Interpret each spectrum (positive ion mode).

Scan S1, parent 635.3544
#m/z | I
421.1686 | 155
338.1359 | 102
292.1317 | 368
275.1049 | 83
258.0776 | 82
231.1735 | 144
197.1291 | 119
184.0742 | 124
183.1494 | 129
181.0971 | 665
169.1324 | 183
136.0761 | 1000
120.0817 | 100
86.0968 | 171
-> Small ions: 120.0817 C8H10N+, 86.0968 C5H12N+. Elutes at 4.6 min.

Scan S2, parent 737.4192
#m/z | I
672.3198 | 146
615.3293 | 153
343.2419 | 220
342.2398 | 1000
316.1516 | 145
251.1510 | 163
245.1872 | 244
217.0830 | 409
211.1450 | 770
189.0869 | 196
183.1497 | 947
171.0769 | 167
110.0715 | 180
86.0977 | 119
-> Small ions: 171.0769 C7H11N2O3+, 110.0715 C5H8N3+. Elutes at 4.6 min.

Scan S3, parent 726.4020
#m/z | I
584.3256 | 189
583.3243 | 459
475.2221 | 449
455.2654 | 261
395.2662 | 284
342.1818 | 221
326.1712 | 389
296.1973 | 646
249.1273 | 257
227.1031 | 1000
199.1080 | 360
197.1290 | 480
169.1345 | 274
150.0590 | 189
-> Small ions: 169.1345 C9H17N2O+. Elutes at 4.7 min.

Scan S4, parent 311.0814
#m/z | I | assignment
311.0813 | 223 | C12H15N4O4S+ (precursor)
245.1037 | 133 | C12H13N4O2+ (loss of H2O2S)
230.0807 | 47 | 
218.0237 | 96 | C6H8N3O4S+ (loss of C6H7N)
173.0591 | 77 | 
157.0798 | 78 | 
156.0772 | 1000 | C6H10N3O2+
156.0121 | 419 | C6H6NO2S+
155.0690 | 60 | 
154.0618 | 71 | C6H8N3O2+
141.0535 | 35 | 
127.0509 | 31 | 
108.0448 | 347 | C6H6NO+
92.0497 | 124 | C6H6N+
-> [M+H]+ of C12H14N4O4S, probably Sulfadimethoxine, COc1cc(NS(=O)(=O)c2ccc(N)cc2)nc(OC)n1. Class: Benzene and substituted derivatives. Elutes at 4.7 min.
Structure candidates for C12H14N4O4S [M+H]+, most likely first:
  79% Sulfadimethoxine, COc1cc(NS(=O)(=O)c2ccc(N)cc2)nc(OC)n1
  9% sulphamoprine, COc1cc(OC)nc(NS(=O)(=O)c2ccc(N)cc2)n1
  5% Sulfadoxine, COc1ncnc(NS(=O)(=O)c2ccc(N)cc2)c1OC
  7% not listed

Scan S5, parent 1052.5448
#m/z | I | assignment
1052.5457 | 540 | C55H74N9O12+ (precursor)
887.4636 | 144 | 
806.4084 | 219 | 
736.3743 | 338 | 
735.3713 | 753 | 
570.2921 | 188 | 
562.3026 | 153 | 
492.2535 | 268 | 
491.2505 | 1000 | 
471.2234 | 182 | 
326.1730 | 425 | 
245.1298 | 164 | C14H17N2O2+
227.1038 | 379 | 
217.1348 | 166 | C13H17N2O+
-> Tentatively CC(NC(=O)C(NC(=O)C(N)Cc1ccccc1)C(C)C)C(=O)N1CCCC1C(=O)NC(Cc1ccccc1)C(=O)N1CCCC1C(=O)NC(CCC(=O)O)C(=O)NC(C(=O)NC(Cc1ccccc1)C(=O)O)C(C)C or a related isomer (C55H73N9O12, [M+H]+). Class: Carboxylic acids and derivatives. Elutes at 4.7 min.
Structure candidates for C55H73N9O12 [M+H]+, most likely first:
  67% CC(NC(=O)C(NC(=O)C(N)Cc1ccccc1)C(C)C)C(=O)N1CCCC1C(=O)NC(Cc1ccccc1)C(=O)N1CCCC1C(=O)NC(CCC(=O)O)C(=O)NC(C(=O)NC(Cc1ccccc1)C(=O)O)C(C)C
  33% not listed

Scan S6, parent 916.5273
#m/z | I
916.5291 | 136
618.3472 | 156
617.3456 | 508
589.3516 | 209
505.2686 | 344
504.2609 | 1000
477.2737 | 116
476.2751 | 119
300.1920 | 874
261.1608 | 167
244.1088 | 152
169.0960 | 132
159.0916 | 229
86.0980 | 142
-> Small ions: 159.0916 C10H11N2+. Elutes at 4.8 min.

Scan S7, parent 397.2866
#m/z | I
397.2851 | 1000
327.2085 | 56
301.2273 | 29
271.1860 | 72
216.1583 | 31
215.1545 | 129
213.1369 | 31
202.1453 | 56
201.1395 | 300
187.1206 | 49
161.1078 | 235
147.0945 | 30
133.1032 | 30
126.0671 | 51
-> Small ions: 161.1078 C10H13N2+. Elutes at 5.1 min.

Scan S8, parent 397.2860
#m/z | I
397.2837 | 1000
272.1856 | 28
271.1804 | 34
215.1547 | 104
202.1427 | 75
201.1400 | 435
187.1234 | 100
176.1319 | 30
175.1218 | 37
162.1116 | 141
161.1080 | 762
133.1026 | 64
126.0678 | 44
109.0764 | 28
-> Formula candidates: C25H37N2O2+ (score 0.67, explains 68%). If right, neutral C25H36N2O2, [M+H]+. If C25H37N2O2+: main product ions: 271.1804 C17H23N2O+, 215.1547 C14H19N2+, 201.1400 C13H17N2+, 187.1234 C12H15N2+, 161.1080 C10H13N2+, 133.1026 C10H13+. Elutes at 5.1 min.

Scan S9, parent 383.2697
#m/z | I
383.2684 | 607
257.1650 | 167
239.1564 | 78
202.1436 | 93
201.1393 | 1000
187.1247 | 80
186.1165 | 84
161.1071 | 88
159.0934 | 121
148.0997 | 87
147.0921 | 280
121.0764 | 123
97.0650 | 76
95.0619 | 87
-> Formula candidates: C24H35N2O2+ (score 0.52, explains 72%). If right, neutral C24H34N2O2, [M+H]+. If C24H35N2O2+: fragment formulas: 257.1650 C16H21N2O+, 239.1564 C16H19N2+, 201.1393 C13H17N2+, 187.1247 C12H15N2+, 161.1071 C10H13N2+, 147.0921 C9H11N2+, 121.0764 C7H9N2+, 97.0650 C6H9O+. Elutes at 5.3 min.

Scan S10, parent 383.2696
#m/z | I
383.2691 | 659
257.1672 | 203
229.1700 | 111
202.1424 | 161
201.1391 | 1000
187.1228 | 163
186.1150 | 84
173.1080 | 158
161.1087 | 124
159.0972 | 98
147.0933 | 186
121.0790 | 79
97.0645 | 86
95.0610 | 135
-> Small ions: 173.1080 C11H13N2+, 95.0610 C5H7N2+. Formula candidates: C24H35N2O2+ (score 0.47, explains 69%). Elutes at 5.4 min.

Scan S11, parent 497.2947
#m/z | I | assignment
464.2827 | 1000 | 
418.3397 | 204 | 
417.3358 | 575 | C27H45O3+ (loss of SO3)
400.3313 | 317 | 
399.3268 | 908 | C27H43O2+ (loss of H2O4S)
339.2704 | 382 | C24H35O+
321.2577 | 266 | C24H33+
215.1801 | 203 | C16H23+
208.0643 | 266 | 
201.1659 | 328 | 
161.1339 | 258 | C12H17+
159.1171 | 209 | C12H15+
145.1017 | 252 | C11H13+
126.0228 | 487 | 
-> The ion is C27H45O6S+. Class: Steroids and steroid derivatives. Elutes at 5.4 min.

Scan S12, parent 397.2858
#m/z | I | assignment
397.2861 | 1000 | C25H37N2O2+ (precursor)
301.2293 | 53 | C19H29N2O+ (loss of C6H8O)
271.1807 | 92 | C17H23N2O+
216.1609 | 101 | 
215.1549 | 267 | C14H19N2+
202.1442 | 65 | 
201.1397 | 348 | C13H17N2+
187.1239 | 52 | C12H15N2+
175.1243 | 55 | C11H15N2+
161.1080 | 358 | C10H13N2+
109.0764 | 54 | C6H9N2+
107.0608 | 55 | C6H7N2+
96.0687 | 52 | 
95.0607 | 50 | C5H7N2+
-> Ion formula probably C25H37N2O2+. Elutes at 5.4 min.

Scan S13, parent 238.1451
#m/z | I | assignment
238.1431 | 91 | C13H20NO3+ (precursor)
179.1238 | 89 | 
178.1236 | 1000 | C11H16NO+ (loss of C2H4O2)
150.1286 | 50 | C10H16N+ (loss of C3H4O3)
149.0822 | 98 | 
148.0768 | 151 | C9H10NO+ (loss of C4H10O2)
136.1121 | 219 | C9H14N+
121.0890 | 43 | 
120.0815 | 40 | C8H10N+
119.0856 | 70 | C9H11+
109.0651 | 60 | C7H9O+
108.0805 | 30 | 
-> C13H20NO3+; most likely C13H19NO3 as [M+H]+. No structure assigned. Elutes at 5.5 min.

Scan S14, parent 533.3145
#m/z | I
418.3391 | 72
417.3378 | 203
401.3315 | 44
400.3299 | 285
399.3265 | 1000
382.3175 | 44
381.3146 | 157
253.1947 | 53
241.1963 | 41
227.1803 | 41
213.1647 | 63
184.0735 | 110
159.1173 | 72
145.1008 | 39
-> The ion is C27H49O8S+. Elutes at 5.5 min.

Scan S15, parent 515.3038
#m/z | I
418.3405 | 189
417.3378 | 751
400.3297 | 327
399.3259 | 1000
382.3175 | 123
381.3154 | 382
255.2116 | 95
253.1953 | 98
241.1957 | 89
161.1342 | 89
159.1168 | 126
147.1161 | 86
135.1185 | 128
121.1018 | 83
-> C27H47O7S+; most likely C27H46O7S as [M+H]+. No structure assigned. Elutes at 5.7 min.

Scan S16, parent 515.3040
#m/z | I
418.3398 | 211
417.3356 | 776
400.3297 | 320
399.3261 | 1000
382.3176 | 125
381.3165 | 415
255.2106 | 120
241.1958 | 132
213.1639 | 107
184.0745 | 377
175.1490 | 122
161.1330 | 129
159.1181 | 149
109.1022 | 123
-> Small ions: 161.1330 C12H17+, 159.1181 C12H15+, 109.1022 C8H13+. Elutes at 5.7 min.

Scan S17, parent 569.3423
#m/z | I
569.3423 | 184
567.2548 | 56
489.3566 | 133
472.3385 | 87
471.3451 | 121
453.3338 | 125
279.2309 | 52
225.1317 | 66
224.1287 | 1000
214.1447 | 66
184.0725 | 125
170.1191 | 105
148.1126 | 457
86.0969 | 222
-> Small ions: 170.1191 C9H16NO2+, 148.1126 C10H14N+, 86.0969 C5H12N+. Elutes at 5.8 min.

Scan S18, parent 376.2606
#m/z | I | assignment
376.2604 | 1000 | C21H34N3O3+ (precursor)
358.2502 | 28 | C21H32N3O2+ (loss of H2O)
303.1921 | 50 | 
302.1870 | 294 | C17H24N3O2+ (loss of C4H10O)
294.1905 | 18 | 
293.1879 | 153 | C16H25N2O3+ (loss of C5H9N)
292.2034 | 251 | C16H26N3O2+ (loss of C5H8O)
275.1754 | 91 | C16H23N2O2+
274.1916 | 16 | C16H24N3O+
219.1139 | 25 | C12H15N2O2+
218.1294 | 65 | C12H16N3O+
209.1297 | 156 | C11H17N2O2+
208.1457 | 34 | C11H18N3O+
125.0719 | 21 | C6H9N2O+
-> [M+H]+ of C21H33N3O3, probably CC(C)(C)C(=O)Nc1cc(NC(=O)C(C)(C)C)cc(NC(=O)C(C)(C)C)c1. Class: Benzene and substituted derivatives. Elutes at 5.9 min.
Structure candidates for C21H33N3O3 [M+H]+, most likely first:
  71% CC(C)(C)C(=O)Nc1cc(NC(=O)C(C)(C)C)cc(NC(=O)C(C)(C)C)c1
  29% not listed

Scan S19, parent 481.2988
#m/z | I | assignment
402.3455 | 288 | 
401.3417 | 1000 | C27H45O2+ (loss of SO3)
257.2273 | 123 | C19H29+
215.1805 | 351 | C16H23+
203.1799 | 190 | C15H23+
201.1643 | 258 | C15H21+
175.1492 | 118 | C13H19+
161.1324 | 227 | C12H17+
149.1330 | 171 | C11H17+
147.1174 | 164 | C11H15+
135.1177 | 170 | C10H15+
133.1019 | 122 | C10H13+
121.1018 | 133 | C9H13+
109.1018 | 125 | C8H13+
-> C27H45O5S+; most likely C27H48O7S as [M+H-2H2O]+. No structure assigned. Class: Steroids and steroid derivatives. Elutes at 6.0 min.

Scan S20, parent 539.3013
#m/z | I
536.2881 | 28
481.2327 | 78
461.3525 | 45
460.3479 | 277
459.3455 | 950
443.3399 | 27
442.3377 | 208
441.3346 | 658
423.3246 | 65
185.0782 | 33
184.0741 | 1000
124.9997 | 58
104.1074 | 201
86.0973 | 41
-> Neutral losses: SO3 to 459.3455. Small ions: 104.1074 C5H14NO+. Elutes at 6.1 min.

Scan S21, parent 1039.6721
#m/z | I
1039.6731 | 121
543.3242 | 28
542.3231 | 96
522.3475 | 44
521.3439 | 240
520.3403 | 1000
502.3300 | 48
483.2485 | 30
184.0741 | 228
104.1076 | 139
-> Ion formula probably C52H101N2O14P2+. Some main peaks are unassigned, so the spectrum may be mixed. Elutes at 6.3 min.

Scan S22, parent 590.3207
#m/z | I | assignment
590.3228 | 166 | C30H50NNaO7P+ (precursor)
533.2562 | 56 | 
532.2514 | 363 | 
531.2474 | 1000 | C27H41NaO7P+ (loss of C3H9N)
477.2762 | 58 | 
408.2571 | 43 | 
407.2554 | 99 | 
385.2734 | 94 | 
207.9980 | 121 | C3H8NNaO6P+
184.0761 | 135 | C12H10NO+
176.9941 | 57 | 
146.9829 | 189 | C2H5NaO4P+
104.1076 | 225 | C5H14NO+
86.0965 | 38 | 
-> Tentatively the lipid LPC 22:6 (C30H50NO7P, [M+Na]+). Elutes at 6.3 min.

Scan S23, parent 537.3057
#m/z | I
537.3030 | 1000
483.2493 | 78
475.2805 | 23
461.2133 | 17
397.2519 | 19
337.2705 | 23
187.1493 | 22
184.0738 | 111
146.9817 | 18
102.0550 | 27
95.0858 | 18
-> Small ions: 102.0550 C4H8NO2+, 95.0858 C7H11+. Elutes at 6.4 min.

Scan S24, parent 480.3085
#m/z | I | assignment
340.2951 | 63 | 
339.2908 | 230 | C21H39O3+
308.2924 | 42 | 
307.2832 | 237 | 
306.2798 | 1000 | C20H36NO+
184.0753 | 28 | 
168.0778 | 54 | 
-> C23H47NO7P+; most likely C23H46NO7P as [M+H]+. No structure assigned. Class: Glycerophospholipids. Elutes at 6.5 min.

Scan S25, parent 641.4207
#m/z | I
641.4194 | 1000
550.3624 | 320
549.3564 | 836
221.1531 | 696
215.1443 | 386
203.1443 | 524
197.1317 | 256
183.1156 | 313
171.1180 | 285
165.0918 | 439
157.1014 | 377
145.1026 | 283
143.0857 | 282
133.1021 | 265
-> Small ions: 171.1180 C13H15+, 157.1014 C12H13+, 145.1026 C11H13+, 143.0857 C11H11+, 133.1021 C10H13+. Elutes at 6.5 min.

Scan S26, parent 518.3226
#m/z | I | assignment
504.3447 | 37 | 
459.2492 | 70 | 
339.2905 | 36 | 
337.2751 | 21 | 
263.2368 | 27 | 
258.1118 | 24 | 
245.2277 | 20 | 
185.0779 | 26 | 
184.0742 | 1000 | C5H15NO4P+
125.0002 | 74 | C2H6O4P+
104.1075 | 199 | C5H14NO+
86.0966 | 38 | 
-> C26H49NO7P+; most likely C26H48NO7P as [M+H]+. No structure assigned. Class: Glycerophospholipids. Elutes at 6.6 min.

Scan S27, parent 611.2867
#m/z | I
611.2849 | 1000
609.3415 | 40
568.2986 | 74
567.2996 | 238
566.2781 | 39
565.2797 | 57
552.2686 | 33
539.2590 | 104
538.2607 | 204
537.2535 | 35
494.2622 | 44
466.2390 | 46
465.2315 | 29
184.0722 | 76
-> Neutral losses: CO2 to 567.2996, C6H10O4 to 465.2315. Elutes at 6.8 min.

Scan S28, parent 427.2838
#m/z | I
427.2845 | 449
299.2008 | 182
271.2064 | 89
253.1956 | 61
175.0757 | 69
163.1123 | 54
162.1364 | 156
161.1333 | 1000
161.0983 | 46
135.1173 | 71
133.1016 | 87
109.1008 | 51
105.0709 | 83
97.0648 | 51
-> Small ions: 161.1333 C12H17+, 135.1173 C10H15+, 133.1016 C10H13+, 109.1008 C8H13+, 105.0709 C8H9+. Formula candidates: C27H39O4+ (score 0.44, explains 79%). Elutes at 7.2 min.

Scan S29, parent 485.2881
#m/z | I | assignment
483.2707 | 61 | 
314.2798 | 158 | 
313.2739 | 1000 | C19H37O3+
173.0220 | 60 | C3H10O6P+
155.0110 | 134 | C3H8O5P+
123.1165 | 55 | C9H15+
98.9839 | 70 | H4O4P+
-> Probably LPG 16:0, C22H45O9P, as [M+H]+. Elutes at 7.4 min.

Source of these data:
Organism or sample type: Kyphosus
MS platform: maXis
Extract: 50% MeOH/H2O
Gut section: stomach
Material: gut digesta
Method: polar C18, ESI positive, DDA, maXis HD
Title: Fishgut Samples from Kona June 2019
Tags: fish, gut, GI tract, pyloric caecum, stomach
